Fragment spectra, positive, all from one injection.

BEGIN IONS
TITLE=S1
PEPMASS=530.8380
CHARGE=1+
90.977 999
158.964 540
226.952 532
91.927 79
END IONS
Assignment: Probably not a sample metabolite as such: salt cluster ion, C5H9O12Cl2Na7K+. Elutes at 638 s.

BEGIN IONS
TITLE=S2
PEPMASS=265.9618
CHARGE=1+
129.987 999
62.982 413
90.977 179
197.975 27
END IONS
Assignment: Reads as inorganic or metal-containing ion. Elutes at 639 s.

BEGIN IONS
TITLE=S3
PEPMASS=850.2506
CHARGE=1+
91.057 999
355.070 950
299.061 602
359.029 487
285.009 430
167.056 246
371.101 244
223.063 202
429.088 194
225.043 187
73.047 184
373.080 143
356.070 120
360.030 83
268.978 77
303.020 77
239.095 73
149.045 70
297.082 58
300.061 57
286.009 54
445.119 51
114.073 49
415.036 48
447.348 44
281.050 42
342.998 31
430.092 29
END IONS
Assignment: Reads as siloxane background ion. Elutes at 642 s.

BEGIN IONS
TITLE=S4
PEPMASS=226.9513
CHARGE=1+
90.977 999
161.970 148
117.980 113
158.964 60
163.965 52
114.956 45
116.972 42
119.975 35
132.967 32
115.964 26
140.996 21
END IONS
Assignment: Reads as inorganic or metal-containing ion. Elutes at 642 s.

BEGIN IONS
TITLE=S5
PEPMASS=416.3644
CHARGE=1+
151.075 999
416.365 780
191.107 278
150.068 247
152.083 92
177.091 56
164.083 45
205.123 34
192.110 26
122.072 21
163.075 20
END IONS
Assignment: Tentative formulas, best first: C24H51NO2P+ (score 0.14, explains 96%). Elutes at 643 s.

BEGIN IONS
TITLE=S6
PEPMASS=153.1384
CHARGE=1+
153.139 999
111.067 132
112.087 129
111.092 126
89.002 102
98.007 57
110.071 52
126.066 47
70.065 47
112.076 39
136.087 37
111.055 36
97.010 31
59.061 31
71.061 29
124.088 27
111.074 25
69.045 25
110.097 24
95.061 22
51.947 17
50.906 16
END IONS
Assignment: Best ion formula, uncertain: C9H17N2+. This ion alone may not settle the call. Elutes at 646 s.

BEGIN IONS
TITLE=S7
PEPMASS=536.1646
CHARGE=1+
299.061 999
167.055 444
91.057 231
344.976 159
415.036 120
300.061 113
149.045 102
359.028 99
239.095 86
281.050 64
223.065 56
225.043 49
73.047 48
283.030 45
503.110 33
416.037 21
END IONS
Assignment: Reads as siloxane background ion. Elutes at 648 s.

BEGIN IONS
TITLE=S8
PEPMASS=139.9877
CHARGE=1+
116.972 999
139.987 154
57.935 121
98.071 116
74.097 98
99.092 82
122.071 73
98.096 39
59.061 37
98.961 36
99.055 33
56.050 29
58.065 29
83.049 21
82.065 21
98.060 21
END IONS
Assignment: Probably not a sample metabolite as such: nickel adduct ion, NiC4H6N2+. Elutes at 649 s.

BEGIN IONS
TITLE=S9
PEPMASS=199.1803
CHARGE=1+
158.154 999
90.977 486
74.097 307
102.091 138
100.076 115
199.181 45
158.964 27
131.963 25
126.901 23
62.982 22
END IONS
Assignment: Best ion formula, uncertain: C11H23N2O+. Elutes at 651 s.
Peak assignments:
- m/z 74.097 C4H12N+
- m/z 100.076 C5H10NO+ (loss of C6H13N)
- m/z 102.091 C5H12NO+ (loss of C6H11N)
- m/z 158.154 C9H20NO+ (loss of C2H3N)
- m/z 199.181 precursor

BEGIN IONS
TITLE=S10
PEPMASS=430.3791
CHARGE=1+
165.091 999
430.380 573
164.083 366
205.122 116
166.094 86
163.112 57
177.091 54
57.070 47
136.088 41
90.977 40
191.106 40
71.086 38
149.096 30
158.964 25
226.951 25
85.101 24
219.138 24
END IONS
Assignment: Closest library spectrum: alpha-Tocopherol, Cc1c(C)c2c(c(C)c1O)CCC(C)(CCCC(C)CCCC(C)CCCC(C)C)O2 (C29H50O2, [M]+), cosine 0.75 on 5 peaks; too weak to name it. Elutes at 652 s.

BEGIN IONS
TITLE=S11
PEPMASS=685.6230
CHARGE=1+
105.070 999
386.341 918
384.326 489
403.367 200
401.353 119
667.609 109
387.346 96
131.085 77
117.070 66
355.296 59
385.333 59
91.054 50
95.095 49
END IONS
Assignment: C44H81N2O3+; most likely C44H80N2O3 as [M+H]+. No structure assigned. Elutes at 655 s.
Peak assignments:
- m/z 91.054 C7H7+
- m/z 105.070 C8H9+
- m/z 117.070 C9H9+
- m/z 131.085 C10H11+
- m/z 355.296 C20H39N2O3+
- m/z 384.326 C26H42NO+
- m/z 386.341 C26H44NO+
- m/z 401.353 C26H45N2O+
- m/z 403.367 C26H47N2O+
Ranked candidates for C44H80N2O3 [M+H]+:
- CCCCCCCCCCCCCCCCCC(=O)NCc1cccc(CNC(=O)CCCCCCCCCCC(O)CCCCCC)c1: 0.30
- not listed: 0.70

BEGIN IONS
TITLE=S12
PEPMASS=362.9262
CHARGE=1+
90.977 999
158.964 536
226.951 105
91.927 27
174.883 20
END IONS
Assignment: Probably not a sample metabolite as such: salt cluster ion, C5H5O10Na6+. Elutes at 655 s.

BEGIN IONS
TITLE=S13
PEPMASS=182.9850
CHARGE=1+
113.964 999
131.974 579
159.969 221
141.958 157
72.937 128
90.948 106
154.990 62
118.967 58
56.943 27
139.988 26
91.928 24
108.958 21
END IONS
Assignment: Reads as inorganic or metal-containing ion. Elutes at 657 s.

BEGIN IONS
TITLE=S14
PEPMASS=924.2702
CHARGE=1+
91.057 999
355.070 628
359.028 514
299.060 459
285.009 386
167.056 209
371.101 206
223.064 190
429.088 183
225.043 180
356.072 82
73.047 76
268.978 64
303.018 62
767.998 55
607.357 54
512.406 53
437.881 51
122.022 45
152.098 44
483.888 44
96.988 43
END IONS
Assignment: Reads as siloxane background ion. Elutes at 657 s.

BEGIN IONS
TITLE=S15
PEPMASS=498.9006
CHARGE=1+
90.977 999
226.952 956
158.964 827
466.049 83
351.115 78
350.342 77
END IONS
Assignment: Probably not a sample metabolite as such: salt cluster ion, C7H3O10F6Na6+. Elutes at 663 s.

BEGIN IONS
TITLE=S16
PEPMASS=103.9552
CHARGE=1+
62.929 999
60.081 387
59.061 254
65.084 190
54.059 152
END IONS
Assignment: No confident match or formula. Elutes at 664 s.

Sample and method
Organism or sample type: Homo sapiens
MS platform: Q Exactive
Study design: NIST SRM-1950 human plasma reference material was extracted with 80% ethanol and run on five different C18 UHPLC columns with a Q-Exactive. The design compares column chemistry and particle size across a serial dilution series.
Extract: 80% ethanol
Material: serum (NIST SRM 1950)
Dose: dilution factor 25
Method: Kinetex 1.3 um C18
Project: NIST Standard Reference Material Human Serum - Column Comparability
